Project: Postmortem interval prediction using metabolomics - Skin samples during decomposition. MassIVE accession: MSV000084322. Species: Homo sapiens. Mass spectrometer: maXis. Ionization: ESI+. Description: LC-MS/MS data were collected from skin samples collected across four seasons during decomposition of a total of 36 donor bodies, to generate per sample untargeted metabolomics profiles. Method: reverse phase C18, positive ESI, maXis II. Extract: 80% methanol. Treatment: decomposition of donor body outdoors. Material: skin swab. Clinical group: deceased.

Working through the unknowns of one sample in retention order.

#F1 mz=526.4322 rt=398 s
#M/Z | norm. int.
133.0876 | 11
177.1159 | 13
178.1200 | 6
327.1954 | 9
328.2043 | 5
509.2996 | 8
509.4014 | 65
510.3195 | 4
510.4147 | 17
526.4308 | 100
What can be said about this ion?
Likely formula C27H56O8 ([M+NH4]+, ion C27H60NO8+). This scan alone may not settle the call.
Possible structures for C27H56O8 [M+NH4]+ (probability): CCCCCCCCCCCCCOCCOCCOCCOCCOCCOCCOCCO, p=18%; CC(C)CCCCCCCCCCOCCOCCOCCOCCOCCOCCOCCO, p=13%; other, p=69%

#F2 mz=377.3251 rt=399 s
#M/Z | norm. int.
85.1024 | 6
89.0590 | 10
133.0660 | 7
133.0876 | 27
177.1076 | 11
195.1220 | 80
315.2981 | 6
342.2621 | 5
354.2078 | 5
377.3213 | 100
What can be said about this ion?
Fragments with one fitting formula: 89.0590 C4H9O2+, 85.1024 C6H13+. Ranked ion formulas (unconfirmed): C21H45O5+ (score 0.39, explains 45%). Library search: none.

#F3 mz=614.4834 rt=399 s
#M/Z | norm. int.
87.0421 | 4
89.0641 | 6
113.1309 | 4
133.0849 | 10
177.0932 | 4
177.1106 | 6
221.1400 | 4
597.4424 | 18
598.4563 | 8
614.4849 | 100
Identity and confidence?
Tentative composition C31H68NO10+.

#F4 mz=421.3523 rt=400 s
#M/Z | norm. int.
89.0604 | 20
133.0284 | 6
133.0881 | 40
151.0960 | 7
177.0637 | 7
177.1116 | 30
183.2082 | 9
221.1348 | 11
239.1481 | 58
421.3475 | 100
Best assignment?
Likely formula C23H48O6 ([M+H]+, ion C23H49O6+). This scan alone may not settle the call.
Possible structures for C23H48O6 [M+H]+ (probability): 2-[2-[2-[2-(2-tridecoxyethoxy)ethoxy]ethoxy]ethoxy]ethanol, CCCCCCCCCCCCCOCCOCCOCCOCCOCCO, p=30%; CCCCCCCOCCOCCOCCOCCOCCOCCCCCC, p=5%; CCCCCCCCOCCOCCOCCOCCOCCOCCCCC, p=4%; CCCCCCCC(CCCCC)OCCOCCOCCOCCOCCO, p=3%; other, p=58%

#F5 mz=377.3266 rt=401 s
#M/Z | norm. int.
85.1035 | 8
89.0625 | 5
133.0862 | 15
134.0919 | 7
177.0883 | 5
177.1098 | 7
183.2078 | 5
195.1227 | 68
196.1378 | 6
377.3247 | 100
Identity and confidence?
Likely formula C21H44O5 ([M+H]+, ion C21H45O5+). This scan alone may not settle the call.
Possible structures for C21H44O5 [M+H]+ (probability): 2-[2-[2-(2-tridecoxyethoxy)ethoxy]ethoxy]ethanol, CCCCCCCCCCCCCOCCOCCOCCOCCO, p=30%; 2-[2-[2-(2-tridecan-5-yloxyethoxy)ethoxy]ethoxy]ethanol, CCCCCCCCC(CCCC)OCCOCCOCCOCCO, p=7%; 2-[2-[2-(2-tridecan-6-yloxyethoxy)ethoxy]ethoxy]ethanol, CCCCCCCC(CCCCC)OCCOCCOCCOCCO, p=6%; 2-[2-[2-(2-tridecan-7-yloxyethoxy)ethoxy]ethoxy]ethanol, CCCCCCC(CCCCCC)OCCOCCOCCOCCO, p=6%; other, p=51%

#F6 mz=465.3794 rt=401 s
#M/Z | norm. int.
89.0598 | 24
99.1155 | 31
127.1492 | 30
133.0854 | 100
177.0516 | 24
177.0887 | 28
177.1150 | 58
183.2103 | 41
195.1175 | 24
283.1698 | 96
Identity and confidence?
Tentative composition C25H53O7+. This scan alone may not settle the call.

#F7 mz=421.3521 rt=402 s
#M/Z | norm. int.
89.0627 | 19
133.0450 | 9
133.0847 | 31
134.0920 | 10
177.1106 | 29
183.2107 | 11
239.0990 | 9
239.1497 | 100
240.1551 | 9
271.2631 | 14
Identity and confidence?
Ranked ion formulas (unconfirmed): C23H49O6+ (score 0.26, explains 43%). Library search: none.

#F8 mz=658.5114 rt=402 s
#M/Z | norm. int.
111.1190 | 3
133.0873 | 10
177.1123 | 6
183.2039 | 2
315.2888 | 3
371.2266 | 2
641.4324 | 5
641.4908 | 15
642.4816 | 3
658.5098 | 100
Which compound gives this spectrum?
Precursor loses NH3 to 641.4908. Peaks explained: 641.4908 C33H69O11+, 133.0873 C6H13O3+. Likely formula C33H68O11 ([M+NH4]+, ion C33H72NO11+).
Possible structures for C33H68O11 [M+NH4]+ (probability): C13-Alcohol-10-ethoxylate, CCCCCCCCCCCCCOCCOCCOCCOCCOCCOCCOCCOCCOCCOCCO, p=38%; other, p=62%

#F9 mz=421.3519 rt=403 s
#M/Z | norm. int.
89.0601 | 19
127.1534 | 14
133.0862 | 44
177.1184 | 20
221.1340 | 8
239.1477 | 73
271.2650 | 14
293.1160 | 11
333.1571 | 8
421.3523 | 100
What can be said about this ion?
Likely formula C23H48O6 ([M+H]+, ion C23H49O6+). This scan alone may not settle the call.
Possible structures for C23H48O6 [M+H]+ (probability): 2-[2-[2-[2-(2-tridecoxyethoxy)ethoxy]ethoxy]ethoxy]ethanol, CCCCCCCCCCCCCOCCOCCOCCOCCOCCO, p=27%; CCCCCCCOCCOCCOCCOCCOCCOCCCCCC, p=7%; CCCCCCCCOCCOCCOCCOCCOCCOCCCCC, p=7%; CCC(CCCCCCOCCOCCOCCOCCOCCO)CC(C)C, p=3%; other, p=56%

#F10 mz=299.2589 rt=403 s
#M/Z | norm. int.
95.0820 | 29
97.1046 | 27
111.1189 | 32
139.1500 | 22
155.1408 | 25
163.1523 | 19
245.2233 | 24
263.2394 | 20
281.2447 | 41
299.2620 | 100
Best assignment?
Precursor loses 2 H2O to 263.2394. Formula: undetermined. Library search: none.

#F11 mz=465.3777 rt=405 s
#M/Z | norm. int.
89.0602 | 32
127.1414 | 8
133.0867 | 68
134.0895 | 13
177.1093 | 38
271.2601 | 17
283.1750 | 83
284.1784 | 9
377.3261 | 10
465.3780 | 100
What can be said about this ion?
Likely formula C25H52O7 ([M+H]+, ion C25H53O7+). This scan alone may not settle the call.
Possible structures for C25H52O7 [M+H]+ (probability): CCCCCCCCCCCCCOCCOCCOCCOCCOCCOCCO, p=28%; CC(C)CCCCCCCCCCOCCOCCOCCOCCOCCOCCO, p=8%; CCCCCCCC(CCCCC)OCCOCCOCCOCCOCCOCCO, p=6%; CCCCCCCCC(CCCC)OCCOCCOCCOCCOCCOCCO, p=4%; CCCCCCC(CCCCC)COCCOCCOCCOCCOCCOCCO, p=3%; other, p=51%

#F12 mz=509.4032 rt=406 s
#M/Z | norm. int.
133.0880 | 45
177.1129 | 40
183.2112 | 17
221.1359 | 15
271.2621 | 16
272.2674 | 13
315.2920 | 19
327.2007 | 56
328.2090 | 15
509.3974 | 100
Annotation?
Formula: undetermined. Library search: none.

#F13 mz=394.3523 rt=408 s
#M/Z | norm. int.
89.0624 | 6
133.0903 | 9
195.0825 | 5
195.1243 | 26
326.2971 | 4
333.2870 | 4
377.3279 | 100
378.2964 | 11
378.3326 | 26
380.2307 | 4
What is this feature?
Precursor loses NH3 to 377.3279. Likely formula C21H44O5 ([M+NH4]+, ion C21H48NO5+). Likely class: Organooxygen compounds. This scan alone may not settle the call.
Possible structures for C21H44O5 [M+NH4]+ (probability): 2-[2-[2-(2-tridecoxyethoxy)ethoxy]ethoxy]ethanol, CCCCCCCCCCCCCOCCOCCOCCOCCO, p=21%; 2-[2-[2-[2-(11-methyldodecoxy)ethoxy]ethoxy]ethoxy]ethanol, CC(C)CCCCCCCCCCOCCOCCOCCOCCO, p=9%; CCCCCCCCCC(C)CCOCCOCCOCCOCCO (in silico), p=3%; other, p=67%

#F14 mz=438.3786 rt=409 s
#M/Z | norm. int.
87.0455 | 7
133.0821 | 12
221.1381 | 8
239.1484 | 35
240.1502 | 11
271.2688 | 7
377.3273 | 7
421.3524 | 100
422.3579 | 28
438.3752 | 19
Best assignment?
Precursor loses NH3 to 421.3524. Likely formula C23H48O6 ([M+NH4]+, ion C23H52NO6+). This scan alone may not settle the call.
Possible structures for C23H48O6 [M+NH4]+ (probability): 2-[2-[2-[2-(2-tridecoxyethoxy)ethoxy]ethoxy]ethoxy]ethanol, CCCCCCCCCCCCCOCCOCCOCCOCCOCCO, p=10%; CC(C)CCCCCCCCCCOCCOCCOCCOCCOCCO, p=3%; other, p=87%

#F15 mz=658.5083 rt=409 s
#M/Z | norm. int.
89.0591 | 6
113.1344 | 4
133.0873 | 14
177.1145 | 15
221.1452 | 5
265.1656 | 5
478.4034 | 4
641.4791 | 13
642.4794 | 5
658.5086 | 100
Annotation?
Precursor loses NH3 to 641.4791. Peaks explained: 641.4791 C33H69O11+, 265.1656 C12H25O6+, 133.0873 C6H13O3+, 89.0591 C4H9O2+. Tentative composition C33H72NO11+.

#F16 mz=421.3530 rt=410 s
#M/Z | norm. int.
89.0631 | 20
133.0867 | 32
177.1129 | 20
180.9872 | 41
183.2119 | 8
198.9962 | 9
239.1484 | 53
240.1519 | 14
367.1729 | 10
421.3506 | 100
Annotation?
Assigned ions: 239.1484 C10H23O6+, 183.2119 C13H27+. Tentative composition C23H49O6+.

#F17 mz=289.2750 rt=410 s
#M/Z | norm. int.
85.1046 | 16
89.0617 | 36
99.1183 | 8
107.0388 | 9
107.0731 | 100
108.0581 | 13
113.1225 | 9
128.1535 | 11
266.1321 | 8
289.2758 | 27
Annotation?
Composition C17H37O3+; not identified further. This scan alone may not settle the call. Much of the strong signal is not assigned to this ion.

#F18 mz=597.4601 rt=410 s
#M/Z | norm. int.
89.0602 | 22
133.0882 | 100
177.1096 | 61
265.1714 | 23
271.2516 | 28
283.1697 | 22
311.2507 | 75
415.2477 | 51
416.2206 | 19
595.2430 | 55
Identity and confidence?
Tentative composition C31H65O10+. This scan alone may not settle the call. Much of the strong signal is not assigned to this ion.

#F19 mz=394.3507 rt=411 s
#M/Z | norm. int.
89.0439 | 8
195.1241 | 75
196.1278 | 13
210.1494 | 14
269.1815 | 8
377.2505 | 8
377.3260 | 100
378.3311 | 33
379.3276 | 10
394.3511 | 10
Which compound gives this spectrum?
Precursor loses NH3 to 377.3260. Likely formula C21H44O5 ([M+NH4]+, ion C21H48NO5+). Likely class: Organooxygen compounds. This scan alone may not settle the call.
Possible structures for C21H44O5 [M+NH4]+ (probability): 2-[2-[2-(2-tridecoxyethoxy)ethoxy]ethoxy]ethanol, CCCCCCCCCCCCCOCCOCCOCCOCCO, p=21%; 2-[2-[2-[2-(11-methyldodecoxy)ethoxy]ethoxy]ethoxy]ethanol, CC(C)CCCCCCCCCCOCCOCCOCCOCCO, p=9%; CCCCCCCCCC(C)CCOCCOCCOCCOCCO (in silico), p=3%; other, p=67%

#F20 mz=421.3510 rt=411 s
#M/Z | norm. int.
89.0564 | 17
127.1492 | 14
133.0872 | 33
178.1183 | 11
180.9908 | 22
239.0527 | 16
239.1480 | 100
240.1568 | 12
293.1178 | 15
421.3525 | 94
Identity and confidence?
Tentative composition C23H49O6+.
Possible structures for C23H48O6 [M+H]+ (probability): CC(C)CC(C)CCCC(C)CCOCCOCCOCCOCCOCCO, p=15%; CCCCCCCOCCOCCOCCOCCOCCOCCCCCC, p=7%; CCC(CCCCCCOCCOCCOCCOCCOCCO)CC(C)C, p=5%; CCCCCCCCOCCOCCOCCOCCOCCOCCCCC, p=5%; CCCCCCCCCC(CCC)OCCOCCOCCOCCOCCO, p=4%; other, p=64%

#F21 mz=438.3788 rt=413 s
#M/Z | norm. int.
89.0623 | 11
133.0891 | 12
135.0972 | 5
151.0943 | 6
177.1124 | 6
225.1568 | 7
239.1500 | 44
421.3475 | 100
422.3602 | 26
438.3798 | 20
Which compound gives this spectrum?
Tentative composition C23H52NO6+. This scan alone may not settle the call.

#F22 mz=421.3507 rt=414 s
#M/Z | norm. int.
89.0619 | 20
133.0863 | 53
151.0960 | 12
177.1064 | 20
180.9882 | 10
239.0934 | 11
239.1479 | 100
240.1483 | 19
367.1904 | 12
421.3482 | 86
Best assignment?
Likely formula C23H48O6 ([M+H]+, ion C23H49O6+). This scan alone may not settle the call.
Possible structures for C23H48O6 [M+H]+ (probability): 2-[2-[2-[2-(2-tridecoxyethoxy)ethoxy]ethoxy]ethoxy]ethanol, CCCCCCCCCCCCCOCCOCCOCCOCCOCCO, p=31%; CC(C)CCCCCCCCCCOCCOCCOCCOCCOCCO, p=3%; CCCCCCCCC(CCCC)OCCOCCOCCOCCOCCO, p=3%; CCCCCCCOCCOCCOCCOCCOCCOCCCCCC, p=3%; other, p=60%

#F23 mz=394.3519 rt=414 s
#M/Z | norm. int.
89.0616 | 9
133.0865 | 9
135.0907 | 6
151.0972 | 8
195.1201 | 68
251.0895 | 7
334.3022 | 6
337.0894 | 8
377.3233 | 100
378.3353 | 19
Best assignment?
Likely formula C21H44O5 ([M+NH4]+, ion C21H48NO5+). This scan alone may not settle the call.

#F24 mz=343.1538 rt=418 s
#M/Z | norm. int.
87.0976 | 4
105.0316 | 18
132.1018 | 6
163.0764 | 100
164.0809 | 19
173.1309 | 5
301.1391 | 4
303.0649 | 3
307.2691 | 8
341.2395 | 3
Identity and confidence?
Tentatively Di(propylene glycol) dibenzoate, CC(COCC(C)OC(=O)c1ccccc1)OC(=O)c1ccccc1 (C20H22O5, [M+H]+). This scan alone may not settle the call.
Possible structures for C20H22O5 [M+H]+ (probability): Di(propylene glycol) dibenzoate, CC(COCC(C)OC(=O)c1ccccc1)OC(=O)c1ccccc1, p=59%; 2-(2-benzoyloxypropoxy)propyl benzoate, CC(COC(=O)c1ccccc1)OCC(C)OC(=O)c1ccccc1, p=8%; 3-(3-benzoyloxypropoxy)propyl benzoate, O=C(OCCCOCCCOC(=O)c1ccccc1)c1ccccc1, p=6%; other, p=27%

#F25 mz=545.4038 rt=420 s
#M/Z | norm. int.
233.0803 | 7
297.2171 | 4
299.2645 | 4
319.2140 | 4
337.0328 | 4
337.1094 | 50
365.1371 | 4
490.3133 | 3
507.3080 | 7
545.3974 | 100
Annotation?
Tentative composition C28H58NaO8+. This ion alone may not settle the call.

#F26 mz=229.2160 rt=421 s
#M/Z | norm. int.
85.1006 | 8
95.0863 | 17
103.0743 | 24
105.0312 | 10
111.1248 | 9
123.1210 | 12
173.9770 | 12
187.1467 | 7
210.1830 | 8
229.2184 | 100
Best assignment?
Assigned ions: 103.0743 C5H11O2+, 95.0863 C7H11+, 85.1006 C6H13+. Likely formula C14H28O2 ([M+H]+, ion C14H29O2+).

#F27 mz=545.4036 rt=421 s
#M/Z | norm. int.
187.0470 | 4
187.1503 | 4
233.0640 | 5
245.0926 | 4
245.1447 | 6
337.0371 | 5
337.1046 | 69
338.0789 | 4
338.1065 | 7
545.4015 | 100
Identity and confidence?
Tentative composition C28H58NaO8+. This ion alone may not settle the call.

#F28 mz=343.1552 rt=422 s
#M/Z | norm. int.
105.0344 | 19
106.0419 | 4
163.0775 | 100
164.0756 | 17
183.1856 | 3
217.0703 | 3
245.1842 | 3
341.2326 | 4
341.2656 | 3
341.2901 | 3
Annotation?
Composition C20H23O5+; not identified further. This scan alone may not settle the call. Much of the strong signal is not assigned to this ion.

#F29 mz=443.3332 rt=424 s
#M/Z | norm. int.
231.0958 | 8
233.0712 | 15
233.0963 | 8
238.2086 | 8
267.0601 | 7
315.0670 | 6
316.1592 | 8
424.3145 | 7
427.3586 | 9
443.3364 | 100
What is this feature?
Tentative composition C23H48NaO6+. This ion alone may not settle the call.

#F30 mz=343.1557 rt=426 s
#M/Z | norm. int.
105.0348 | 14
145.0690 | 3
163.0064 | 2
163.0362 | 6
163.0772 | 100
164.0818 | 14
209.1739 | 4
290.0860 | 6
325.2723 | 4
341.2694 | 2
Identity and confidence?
[M+H]+ of C20H22O5, probably Di(propylene glycol) dibenzoate, CC(COCC(C)OC(=O)c1ccccc1)OC(=O)c1ccccc1. This scan alone may not settle the call.
Possible structures for C20H22O5 [M+H]+ (probability): Di(propylene glycol) dibenzoate, CC(COCC(C)OC(=O)c1ccccc1)OC(=O)c1ccccc1, p=73%; 2-(2-benzoyloxypropoxy)propyl benzoate, CC(COC(=O)c1ccccc1)OCC(C)OC(=O)c1ccccc1, p=5%; other, p=22%

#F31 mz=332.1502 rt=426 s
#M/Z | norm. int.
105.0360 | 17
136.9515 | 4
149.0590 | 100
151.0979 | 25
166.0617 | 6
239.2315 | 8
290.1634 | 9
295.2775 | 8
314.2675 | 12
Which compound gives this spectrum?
Tentative composition C18H22NO5+.

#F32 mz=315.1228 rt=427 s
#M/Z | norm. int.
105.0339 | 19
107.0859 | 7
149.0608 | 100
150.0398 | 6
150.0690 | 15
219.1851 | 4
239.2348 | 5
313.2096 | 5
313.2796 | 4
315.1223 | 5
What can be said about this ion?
Tentatively Diethylene glycol dibenzoate, O=C(OCCOCCOC(=O)c1ccccc1)c1ccccc1 (C18H18O5, [M+H]+). This scan alone may not settle the call.
Possible structures for C18H18O5 [M+H]+ (probability): Diethylene glycol dibenzoate, O=C(OCCOCCOC(=O)c1ccccc1)c1ccccc1, p=62%; other, p=38%

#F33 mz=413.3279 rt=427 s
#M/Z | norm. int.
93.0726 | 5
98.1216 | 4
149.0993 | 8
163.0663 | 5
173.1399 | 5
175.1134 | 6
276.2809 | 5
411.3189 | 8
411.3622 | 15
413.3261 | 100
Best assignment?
Tentative composition C24H45O5+. This scan alone may not settle the call.

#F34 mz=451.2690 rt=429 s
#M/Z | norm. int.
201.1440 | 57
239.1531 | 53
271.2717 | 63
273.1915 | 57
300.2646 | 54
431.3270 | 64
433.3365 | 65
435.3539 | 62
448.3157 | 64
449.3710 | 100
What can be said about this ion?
Tentative composition C23H40NaO7+. This ion alone may not settle the call. Much of the strong signal is not assigned to this ion.
